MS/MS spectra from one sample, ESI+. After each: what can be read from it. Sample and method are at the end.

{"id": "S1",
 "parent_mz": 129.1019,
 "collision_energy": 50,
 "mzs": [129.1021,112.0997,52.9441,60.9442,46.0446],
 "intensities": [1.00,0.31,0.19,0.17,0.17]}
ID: Tentative composition C6H13N2O+. Eluted at 15.0 min.

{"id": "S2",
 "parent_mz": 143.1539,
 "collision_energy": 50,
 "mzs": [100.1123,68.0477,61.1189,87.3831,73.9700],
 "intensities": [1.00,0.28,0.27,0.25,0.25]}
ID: Likely formula C8H18N2 ([M+H]+, ion C8H19N2+). Some main peaks are unassigned, so the spectrum may be mixed. The spectrum may be mixed. Eluted at 15.0 min.

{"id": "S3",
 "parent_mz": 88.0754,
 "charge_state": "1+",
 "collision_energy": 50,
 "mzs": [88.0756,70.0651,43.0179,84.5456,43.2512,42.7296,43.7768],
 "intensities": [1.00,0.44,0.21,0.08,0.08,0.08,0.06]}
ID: Likely formula C4H9NO ([M+H]+, ion C4H10NO+). (p = 0.88). Eluted at 15.1 min.
Possible structures for C4H9NO [M+H]+ (probability): Dimethylacetamide, CC(=O)N(C)C 24%; 3-aminobutan-2-one, CC(=O)C(C)N 7%; pyrrolidin-3-ol, OC1CCNC1 4%; 2-(1-Aziridinyl)ethanol, OCCN1CC1 3%; other 62%
Fragment ions: 43.0179 C2H3O+; 70.0651 C4H8N+; 88.0756 precursor

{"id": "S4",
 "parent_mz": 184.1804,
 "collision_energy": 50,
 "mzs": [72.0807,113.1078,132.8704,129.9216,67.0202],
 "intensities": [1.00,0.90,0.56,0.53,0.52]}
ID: Tentative composition C10H22N3+. (p = 0.81). Eluted at 15.1 min.
Fragment ions: 72.0807 C4H10N+; 113.1078 C6H13N2+

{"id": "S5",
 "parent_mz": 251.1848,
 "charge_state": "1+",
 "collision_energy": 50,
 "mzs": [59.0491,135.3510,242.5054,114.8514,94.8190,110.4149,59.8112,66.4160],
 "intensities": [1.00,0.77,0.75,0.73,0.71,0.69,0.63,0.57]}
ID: Tentative composition C12H27O5+. A better scan would help confirm this. Some main peaks are unassigned, so the spectrum may be mixed. Eluted at 15.1 min.

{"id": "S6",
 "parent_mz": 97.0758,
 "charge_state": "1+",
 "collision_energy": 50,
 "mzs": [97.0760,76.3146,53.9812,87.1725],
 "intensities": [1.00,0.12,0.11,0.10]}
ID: The ion is C5H9N2+. A better scan would help confirm this. Eluted at 15.1 min.

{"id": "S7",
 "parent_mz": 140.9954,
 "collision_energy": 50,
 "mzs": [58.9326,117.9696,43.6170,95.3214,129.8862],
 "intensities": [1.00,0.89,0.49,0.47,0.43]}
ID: Reads as inorganic or metal-containing ion. A better scan would help confirm this. (p = 0.78). Eluted at 15.1 min.

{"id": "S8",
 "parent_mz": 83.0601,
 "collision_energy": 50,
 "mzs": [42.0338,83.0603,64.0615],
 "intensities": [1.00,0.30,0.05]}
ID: The ion is C4H7N2+. A better scan would help confirm this. (p = 0.98). Eluted at 15.1 min.
Fragment ions: 42.0338 C2H4N+; 83.0603 precursor

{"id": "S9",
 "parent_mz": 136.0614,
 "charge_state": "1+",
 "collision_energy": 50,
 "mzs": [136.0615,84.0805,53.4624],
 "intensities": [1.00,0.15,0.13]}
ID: The ion is C5H6N5+. A better scan would help confirm this. Eluted at 15.1 min.

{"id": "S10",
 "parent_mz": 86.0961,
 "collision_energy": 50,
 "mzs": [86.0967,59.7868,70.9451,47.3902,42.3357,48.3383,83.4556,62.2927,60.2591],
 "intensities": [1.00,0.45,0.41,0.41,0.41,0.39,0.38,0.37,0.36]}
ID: Tentative composition C5H12N+. A better scan would help confirm this. Some main peaks are unassigned, so the spectrum may be mixed. Eluted at 15.1 min.

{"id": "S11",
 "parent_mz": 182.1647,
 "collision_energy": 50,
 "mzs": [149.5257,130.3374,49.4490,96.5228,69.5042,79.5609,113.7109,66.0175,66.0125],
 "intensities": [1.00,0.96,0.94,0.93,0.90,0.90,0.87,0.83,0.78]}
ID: Tentative composition C10H20N3+. A better scan would help confirm this. Some main peaks are unassigned, so the spectrum may be mixed. The spectrum may be mixed. Eluted at 15.1 min.

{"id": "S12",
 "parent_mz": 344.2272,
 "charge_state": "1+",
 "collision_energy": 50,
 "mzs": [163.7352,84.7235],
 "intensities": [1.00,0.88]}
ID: Tentative composition C14H34NO8+. A better scan would help confirm this. Some main peaks are unassigned, so the spectrum may be mixed. Eluted at 15.1 min.

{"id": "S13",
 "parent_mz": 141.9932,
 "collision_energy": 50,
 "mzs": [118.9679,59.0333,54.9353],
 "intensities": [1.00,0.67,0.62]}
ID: Reads as inorganic or metal-containing ion. A better scan would help confirm this. (p = 0.78) The spectrum may be mixed. Eluted at 15.1 min.

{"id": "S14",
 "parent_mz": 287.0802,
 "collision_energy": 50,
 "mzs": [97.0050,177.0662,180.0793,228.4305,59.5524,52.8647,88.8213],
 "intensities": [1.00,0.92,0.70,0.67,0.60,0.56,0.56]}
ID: Tentative composition C9H21O6P2+. A better scan would help confirm this. Some main peaks are unassigned, so the spectrum may be mixed. Eluted at 15.1 min.

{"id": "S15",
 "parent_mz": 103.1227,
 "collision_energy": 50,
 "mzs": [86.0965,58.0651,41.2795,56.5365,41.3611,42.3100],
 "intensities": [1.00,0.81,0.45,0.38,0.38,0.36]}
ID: Likely formula C5H14N2 ([M+H]+, ion C5H15N2+). Likely class: Organonitrogen compounds. (p = 0.99). Eluted at 15.1 min.
Possible structures for C5H14N2 [M+H]+ (probability): Dimethylaminopropylamine, CN(C)CCCN 33%; N'-ethylpropane-1,3-diamine, CCNCCCN 4%; other 63%
Fragment ions: 58.0651 C3H8N+; 86.0965 C5H12N+

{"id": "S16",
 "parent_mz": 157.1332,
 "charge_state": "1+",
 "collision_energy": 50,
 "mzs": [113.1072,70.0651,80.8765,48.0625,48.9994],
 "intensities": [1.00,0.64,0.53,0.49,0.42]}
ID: Likely formula C8H16N2O ([M+H]+, ion C8H17N2O+). (p = 0.75). Eluted at 15.1 min.
Fragment ions: 70.0651 C4H8N+; 113.1072 C6H13N2+

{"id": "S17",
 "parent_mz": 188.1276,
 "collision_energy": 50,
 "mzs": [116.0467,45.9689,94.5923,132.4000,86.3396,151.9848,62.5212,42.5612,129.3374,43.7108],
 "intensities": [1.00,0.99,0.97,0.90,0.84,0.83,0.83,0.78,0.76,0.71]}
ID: Tentative composition C9H18NO3+. Some main peaks are unassigned, so the spectrum may be mixed. Eluted at 15.1 min.

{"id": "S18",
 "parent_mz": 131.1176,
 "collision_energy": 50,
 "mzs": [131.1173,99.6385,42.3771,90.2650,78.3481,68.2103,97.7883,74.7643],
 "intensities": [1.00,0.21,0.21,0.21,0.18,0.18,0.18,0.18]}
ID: The ion is C6H15N2O+. A better scan would help confirm this. Eluted at 15.1 min.

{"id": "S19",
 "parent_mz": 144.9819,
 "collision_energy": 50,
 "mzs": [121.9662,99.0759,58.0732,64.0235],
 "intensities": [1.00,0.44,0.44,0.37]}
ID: Reads as inorganic or metal-containing ion. A better scan would help confirm this. (p = 0.78) The spectrum may be mixed. Eluted at 15.1 min.

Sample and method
Instrument: Thermo Orbitrap Exploris 240
Run type: blank
Data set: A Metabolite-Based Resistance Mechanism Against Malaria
